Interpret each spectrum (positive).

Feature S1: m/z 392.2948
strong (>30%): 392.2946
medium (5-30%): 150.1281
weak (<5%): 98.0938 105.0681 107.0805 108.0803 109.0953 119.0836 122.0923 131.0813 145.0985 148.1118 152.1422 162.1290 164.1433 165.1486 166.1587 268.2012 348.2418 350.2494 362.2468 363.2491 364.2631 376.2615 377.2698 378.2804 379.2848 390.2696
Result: Precursor loses C2H4 to 364.2631. By mass alone: 164.1433 C11H18N+, 150.1281 C10H16N+. tR 12.8 min.

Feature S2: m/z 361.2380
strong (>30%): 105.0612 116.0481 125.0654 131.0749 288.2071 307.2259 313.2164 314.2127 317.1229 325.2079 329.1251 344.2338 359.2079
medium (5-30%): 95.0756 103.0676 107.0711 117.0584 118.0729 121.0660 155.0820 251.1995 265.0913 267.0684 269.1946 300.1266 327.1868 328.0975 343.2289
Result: Best ion formula, uncertain: C22H33O4+. Much of the strong signal is not assigned to this ion. tR 13.1 min.

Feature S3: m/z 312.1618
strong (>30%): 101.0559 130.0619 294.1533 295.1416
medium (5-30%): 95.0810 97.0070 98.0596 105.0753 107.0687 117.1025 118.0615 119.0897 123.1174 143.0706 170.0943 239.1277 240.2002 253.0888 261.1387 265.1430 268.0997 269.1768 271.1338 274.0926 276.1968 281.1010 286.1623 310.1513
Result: Precursor loses C3H9N to 253.0888. By mass alone: 123.1174 C9H15+, 117.1025 C5H13N2O+, 107.0687 C4H11O3+. tR 12.6 min.

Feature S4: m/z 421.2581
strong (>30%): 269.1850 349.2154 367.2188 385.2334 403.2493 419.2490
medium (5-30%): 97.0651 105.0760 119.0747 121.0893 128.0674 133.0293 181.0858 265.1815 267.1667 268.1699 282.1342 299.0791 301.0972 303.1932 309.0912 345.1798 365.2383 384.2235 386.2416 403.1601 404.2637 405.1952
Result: Best ion formula, uncertain: C24H37O6+. tR 12.2 min.

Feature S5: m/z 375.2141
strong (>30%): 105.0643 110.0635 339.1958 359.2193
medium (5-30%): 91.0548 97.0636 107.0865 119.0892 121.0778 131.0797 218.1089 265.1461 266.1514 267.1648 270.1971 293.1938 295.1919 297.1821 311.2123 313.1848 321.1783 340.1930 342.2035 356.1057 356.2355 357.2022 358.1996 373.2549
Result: Precursor loses H2O to 357.2022, 3 H2O to 321.1783. By mass alone: 107.0865 C8H11+. tR 13.0 min.

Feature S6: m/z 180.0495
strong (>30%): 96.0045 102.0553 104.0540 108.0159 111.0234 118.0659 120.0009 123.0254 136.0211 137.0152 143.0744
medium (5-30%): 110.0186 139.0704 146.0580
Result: Best ion formula, uncertain: C9H10NOS+. A better scan would help confirm this. tR 12.4 min.

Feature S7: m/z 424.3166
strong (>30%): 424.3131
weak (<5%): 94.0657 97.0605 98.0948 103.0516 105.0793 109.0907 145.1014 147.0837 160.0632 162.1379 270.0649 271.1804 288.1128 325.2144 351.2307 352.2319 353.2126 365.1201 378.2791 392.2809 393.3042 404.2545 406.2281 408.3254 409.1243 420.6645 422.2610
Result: By mass alone: 98.0948 C6H12N+, 94.0657 C6H8N+. tR 12.9 min.

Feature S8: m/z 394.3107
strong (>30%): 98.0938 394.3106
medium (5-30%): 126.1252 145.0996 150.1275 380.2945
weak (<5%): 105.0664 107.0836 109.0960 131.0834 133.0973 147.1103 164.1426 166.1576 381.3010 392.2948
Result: Likely formula C27H39NO ([M+H]+, ion C27H40NO+). Much of the strong signal is not assigned to this ion. tR 12.8 min.

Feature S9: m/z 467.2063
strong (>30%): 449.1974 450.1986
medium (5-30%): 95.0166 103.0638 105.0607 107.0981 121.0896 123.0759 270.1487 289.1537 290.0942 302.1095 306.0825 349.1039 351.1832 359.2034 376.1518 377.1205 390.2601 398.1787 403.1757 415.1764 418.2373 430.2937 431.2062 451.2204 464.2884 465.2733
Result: Tentative formulas, best first: C19H35N2O9S+ 0.19. tR 12.6 min.

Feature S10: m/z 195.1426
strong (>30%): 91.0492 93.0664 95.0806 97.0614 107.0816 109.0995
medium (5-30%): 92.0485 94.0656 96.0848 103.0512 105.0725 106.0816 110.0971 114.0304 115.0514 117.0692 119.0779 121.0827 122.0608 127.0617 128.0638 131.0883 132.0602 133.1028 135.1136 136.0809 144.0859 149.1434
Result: No annotation. tR 12.1 min.

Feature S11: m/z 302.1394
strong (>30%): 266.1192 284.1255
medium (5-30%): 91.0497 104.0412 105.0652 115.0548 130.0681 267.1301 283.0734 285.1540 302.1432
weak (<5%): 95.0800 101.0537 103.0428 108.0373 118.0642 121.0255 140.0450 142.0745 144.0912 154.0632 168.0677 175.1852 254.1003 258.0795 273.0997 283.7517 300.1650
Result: Best ion formula, uncertain: C17H20NO4+. tR 12.7 min.
Possible structures for C17H19NO4 [M+H]+ (probability): Oxymorphone, CN1CCC23c4c5ccc(O)c4OC2C(=O)CCC3(O)C1C5 (0.21); 14-Hydroxymorphine, CN1CCC23c4c5ccc(O)c4OC2C(O)C=CC3(O)C1C5 (0.07); something else (0.72)
Assigned peaks: 115.0548: C9H7+; 118.0642: C8H8N+; 154.0632: C11H8N+; 266.1192: C17H16NO2+ loss of 2 H2O; 284.1255: C17H18NO3+ loss of H2O

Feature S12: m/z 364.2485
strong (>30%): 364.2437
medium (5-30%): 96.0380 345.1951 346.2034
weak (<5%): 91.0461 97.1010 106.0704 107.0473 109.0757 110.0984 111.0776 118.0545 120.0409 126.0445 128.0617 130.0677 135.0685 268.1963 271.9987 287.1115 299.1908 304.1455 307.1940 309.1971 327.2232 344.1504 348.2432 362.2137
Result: Best ion formula, uncertain: C21H34NO4+. tR 12.1 min.

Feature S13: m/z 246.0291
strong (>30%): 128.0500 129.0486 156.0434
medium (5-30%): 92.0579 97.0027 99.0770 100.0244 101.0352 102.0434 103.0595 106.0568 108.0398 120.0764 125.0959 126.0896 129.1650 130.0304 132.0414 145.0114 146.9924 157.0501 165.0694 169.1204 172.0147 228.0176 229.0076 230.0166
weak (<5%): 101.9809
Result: Precursor loses H2O to 228.0176. tR 13.0 min.

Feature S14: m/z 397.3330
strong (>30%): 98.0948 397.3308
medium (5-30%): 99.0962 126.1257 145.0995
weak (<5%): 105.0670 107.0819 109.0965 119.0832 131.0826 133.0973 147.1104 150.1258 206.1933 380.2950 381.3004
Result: By mass alone: 126.1257 C8H16N+, 98.0948 C6H12N+. tR 12.9 min.

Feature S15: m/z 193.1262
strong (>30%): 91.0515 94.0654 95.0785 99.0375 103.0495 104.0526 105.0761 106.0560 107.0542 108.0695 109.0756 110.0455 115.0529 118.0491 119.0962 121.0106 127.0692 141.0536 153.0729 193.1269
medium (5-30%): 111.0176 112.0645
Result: No annotation. tR 12.5 min.

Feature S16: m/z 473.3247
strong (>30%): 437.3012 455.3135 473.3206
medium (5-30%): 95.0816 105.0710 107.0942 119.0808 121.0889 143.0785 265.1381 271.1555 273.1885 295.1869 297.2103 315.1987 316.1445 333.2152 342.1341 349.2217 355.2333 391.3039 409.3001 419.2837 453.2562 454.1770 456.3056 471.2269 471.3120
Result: Precursor loses H2O to 455.3135, 2 H2O to 437.3012. tR 13.2 min.

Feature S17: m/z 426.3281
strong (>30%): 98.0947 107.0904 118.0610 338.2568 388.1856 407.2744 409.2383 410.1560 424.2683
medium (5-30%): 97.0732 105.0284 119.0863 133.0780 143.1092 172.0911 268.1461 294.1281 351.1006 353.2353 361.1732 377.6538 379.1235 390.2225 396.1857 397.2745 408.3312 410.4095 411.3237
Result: By mass alone: 98.0947 C6H12N+. tR 12.3 min.

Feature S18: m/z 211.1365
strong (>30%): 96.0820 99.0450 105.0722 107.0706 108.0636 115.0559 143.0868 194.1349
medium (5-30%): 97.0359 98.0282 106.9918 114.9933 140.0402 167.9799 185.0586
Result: By mass alone: 108.0636 C3H10NO3+. tR 13.0 min.

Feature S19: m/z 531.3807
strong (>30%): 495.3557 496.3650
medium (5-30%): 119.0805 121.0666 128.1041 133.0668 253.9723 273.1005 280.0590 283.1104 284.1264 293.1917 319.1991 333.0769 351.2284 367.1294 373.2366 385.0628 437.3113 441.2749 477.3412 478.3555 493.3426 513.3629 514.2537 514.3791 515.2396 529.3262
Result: Precursor loses H2O to 513.3629, 2 H2O to 495.3557. tR 13.0 min.

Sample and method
Organism: Bacteria (unidentified marine isolate)
Mass spectrometer: micrOTOF-Q II
Study design: Marine bacteria isolates were grown in A1 liquid medium and extracted with ethyl acetate for molecular networking. Isolates are annotated with insecticidal and cytotoxic activity and origin.
Insecticidal activity class: C
Extract: ethyl acetate
Material: bacterial culture extract
Method: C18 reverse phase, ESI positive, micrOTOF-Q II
Medium: A1 liquid medium
Dataset: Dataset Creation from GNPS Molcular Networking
